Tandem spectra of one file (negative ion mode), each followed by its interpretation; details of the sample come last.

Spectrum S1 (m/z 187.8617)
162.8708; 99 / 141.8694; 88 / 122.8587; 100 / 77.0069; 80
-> Reads as inorganic or metal-containing ion. Estimated probability 0.65. RT = 17.9 min CE 53.

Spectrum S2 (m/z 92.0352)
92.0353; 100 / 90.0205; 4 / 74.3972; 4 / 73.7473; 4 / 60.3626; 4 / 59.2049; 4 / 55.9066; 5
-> Best ion formula, uncertain: C2H6NO3-. This scan alone may not settle the call. RT = 18.0 min CE 53.

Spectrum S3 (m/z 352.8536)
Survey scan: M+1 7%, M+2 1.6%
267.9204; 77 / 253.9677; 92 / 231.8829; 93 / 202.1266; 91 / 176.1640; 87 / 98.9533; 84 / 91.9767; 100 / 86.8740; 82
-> Reads as inorganic or metal-containing ion. Estimated probability 0.65. RT = 18.1 min CE 53.

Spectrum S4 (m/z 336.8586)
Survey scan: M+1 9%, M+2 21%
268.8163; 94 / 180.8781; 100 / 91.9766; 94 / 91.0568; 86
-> Reads as inorganic or metal-containing ion. Estimated probability 0.65. RT = 18.1 min CE 53.

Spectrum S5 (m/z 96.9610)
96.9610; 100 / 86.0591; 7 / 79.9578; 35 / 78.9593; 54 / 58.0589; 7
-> Reads as inorganic or metal-containing ion. Estimated probability 0.65. RT = 18.1 min CE 53.

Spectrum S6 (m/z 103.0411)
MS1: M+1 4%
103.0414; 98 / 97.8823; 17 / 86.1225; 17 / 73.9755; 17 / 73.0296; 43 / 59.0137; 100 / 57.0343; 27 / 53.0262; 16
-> No confident match or formula. RT = 18.4 min CE 53.

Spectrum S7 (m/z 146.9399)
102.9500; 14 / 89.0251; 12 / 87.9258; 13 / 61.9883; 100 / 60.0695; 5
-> No confident match or formula. The spectrum may be mixed. RT = 19.2 min CE 53.

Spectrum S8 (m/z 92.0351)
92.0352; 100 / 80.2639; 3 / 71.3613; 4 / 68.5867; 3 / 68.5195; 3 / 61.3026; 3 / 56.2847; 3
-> Composition C2H6NO3-; not identified further. This scan alone may not settle the call. RT = 19.5 min CE 53.

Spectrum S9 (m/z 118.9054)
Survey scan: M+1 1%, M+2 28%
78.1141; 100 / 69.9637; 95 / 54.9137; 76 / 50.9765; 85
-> Reads as inorganic or metal-containing ion. Estimated probability 0.65. RT = 20.9 min CE 53.

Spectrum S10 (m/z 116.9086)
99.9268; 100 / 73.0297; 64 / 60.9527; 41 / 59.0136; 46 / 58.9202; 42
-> Reads as inorganic or metal-containing ion. Estimated probability 0.65. The spectrum may be mixed. RT = 21.3 min CE 53.

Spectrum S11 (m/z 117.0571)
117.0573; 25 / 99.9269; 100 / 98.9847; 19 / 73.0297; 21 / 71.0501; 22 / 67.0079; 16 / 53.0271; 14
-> No confident match or formula. The spectrum may be mixed. RT = 21.5 min CE 53.

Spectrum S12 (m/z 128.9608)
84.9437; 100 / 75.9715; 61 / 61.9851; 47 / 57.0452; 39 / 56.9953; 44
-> Reads as inorganic or metal-containing ion. Estimated probability 0.65. The spectrum may be mixed. RT = 21.9 min CE 53.

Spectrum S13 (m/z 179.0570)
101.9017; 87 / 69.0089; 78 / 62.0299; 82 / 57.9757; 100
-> Best ion formula, uncertain: C7H7N4O2-. Much of the strong signal is not assigned to this ion. The spectrum may be mixed. RT = 22.5 min CE 53.

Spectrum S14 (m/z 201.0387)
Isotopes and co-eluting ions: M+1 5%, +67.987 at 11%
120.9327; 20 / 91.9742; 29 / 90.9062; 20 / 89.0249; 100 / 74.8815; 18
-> Reads as inorganic or metal-containing ion. Estimated probability 0.65. RT = 22.6 min CE 53.

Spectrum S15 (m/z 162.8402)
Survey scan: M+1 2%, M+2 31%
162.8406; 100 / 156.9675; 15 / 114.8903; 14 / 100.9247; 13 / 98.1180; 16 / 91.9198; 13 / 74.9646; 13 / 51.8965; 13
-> Reads as inorganic or metal-containing ion. Estimated probability 0.65. RT = 23.3 min CE 53.

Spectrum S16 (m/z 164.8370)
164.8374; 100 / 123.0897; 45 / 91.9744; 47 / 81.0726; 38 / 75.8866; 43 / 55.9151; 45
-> Reads as inorganic or metal-containing ion. Estimated probability 0.65. RT = 23.4 min CE 53.

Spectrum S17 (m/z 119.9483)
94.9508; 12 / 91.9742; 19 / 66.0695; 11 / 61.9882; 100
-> Reads as inorganic or metal-containing ion. Estimated probability 0.65. RT = 23.5 min CE 53.

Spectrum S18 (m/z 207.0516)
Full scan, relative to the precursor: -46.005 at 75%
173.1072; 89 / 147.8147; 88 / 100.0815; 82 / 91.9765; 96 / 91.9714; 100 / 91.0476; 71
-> Best ion formula, uncertain: C8H15O2S2-. Much of the strong signal is not assigned to this ion. RT = 24.2 min CE 53.

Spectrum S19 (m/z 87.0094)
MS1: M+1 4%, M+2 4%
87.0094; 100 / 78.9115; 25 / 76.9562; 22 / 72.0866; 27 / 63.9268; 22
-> Reads as inorganic or metal-containing ion. Estimated probability 0.65. RT = 24.4 min CE 53.

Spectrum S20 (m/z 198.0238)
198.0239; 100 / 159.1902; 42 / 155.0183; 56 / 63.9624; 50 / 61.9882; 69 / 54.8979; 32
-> Reads as inorganic or metal-containing ion. Estimated probability 0.65. The spectrum may be mixed. RT = 24.8 min CE 53.

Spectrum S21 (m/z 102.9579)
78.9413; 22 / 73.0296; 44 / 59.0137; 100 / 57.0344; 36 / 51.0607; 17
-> Unassigned. The spectrum may be mixed. RT = 24.8 min CE 53.

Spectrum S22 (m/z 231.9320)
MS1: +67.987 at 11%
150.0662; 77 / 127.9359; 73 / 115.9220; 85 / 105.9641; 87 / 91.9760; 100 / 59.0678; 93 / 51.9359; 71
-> Reads as inorganic or metal-containing ion. Estimated probability 0.65. RT = 24.9 min CE 53.

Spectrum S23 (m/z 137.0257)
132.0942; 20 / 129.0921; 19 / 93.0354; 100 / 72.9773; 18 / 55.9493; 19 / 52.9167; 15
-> Mass differences fit CO2 to 93.0354. The spectrum may be mixed. RT = 25.5 min CE 53.

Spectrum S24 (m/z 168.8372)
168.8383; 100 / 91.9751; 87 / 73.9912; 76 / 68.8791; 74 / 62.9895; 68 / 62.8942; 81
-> Reads as inorganic or metal-containing ion. Estimated probability 0.65. RT = 25.8 min CE 53.

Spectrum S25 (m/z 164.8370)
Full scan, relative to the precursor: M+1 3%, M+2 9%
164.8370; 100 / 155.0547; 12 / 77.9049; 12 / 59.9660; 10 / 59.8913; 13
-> Reads as inorganic or metal-containing ion. Estimated probability 0.65. RT = 26.3 min CE 53.

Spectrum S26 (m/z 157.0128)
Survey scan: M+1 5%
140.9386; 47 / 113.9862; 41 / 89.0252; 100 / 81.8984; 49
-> Reads as inorganic or metal-containing ion. Estimated probability 0.65. RT = 27.6 min CE 53.

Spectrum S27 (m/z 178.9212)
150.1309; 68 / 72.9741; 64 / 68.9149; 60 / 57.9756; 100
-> Reads as inorganic or metal-containing ion. Estimated probability 0.65. The spectrum may be mixed. RT = 27.7 min CE 53.

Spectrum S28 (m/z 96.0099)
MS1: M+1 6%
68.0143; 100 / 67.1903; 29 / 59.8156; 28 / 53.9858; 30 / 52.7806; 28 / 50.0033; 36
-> Best ion formula, uncertain: C4H2NO2-. Estimated probability 0.72. RT = 28.0 min CE 53.
Peak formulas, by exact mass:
  68.0143: C3H2NO- loss of CO
  50.0033: C3N- loss of CH2O2

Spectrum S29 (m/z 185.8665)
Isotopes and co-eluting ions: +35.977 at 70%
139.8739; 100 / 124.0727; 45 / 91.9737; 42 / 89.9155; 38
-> Reads as inorganic or metal-containing ion. Estimated probability 0.65. RT = 28.2 min CE 53.

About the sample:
Organism or sample type: Rattus norvegicus
MS platform: Thermo Q Exactive Orbitrap
Preparation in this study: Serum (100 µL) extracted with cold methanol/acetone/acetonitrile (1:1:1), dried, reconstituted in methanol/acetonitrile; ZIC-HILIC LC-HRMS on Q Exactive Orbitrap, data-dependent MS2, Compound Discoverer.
Sample metadata: health: chronic social isolation (depression model); material: serum; dose: 15 mg/kg/day; treatment: fluoxetine; time: 3 weeks treatment
Title: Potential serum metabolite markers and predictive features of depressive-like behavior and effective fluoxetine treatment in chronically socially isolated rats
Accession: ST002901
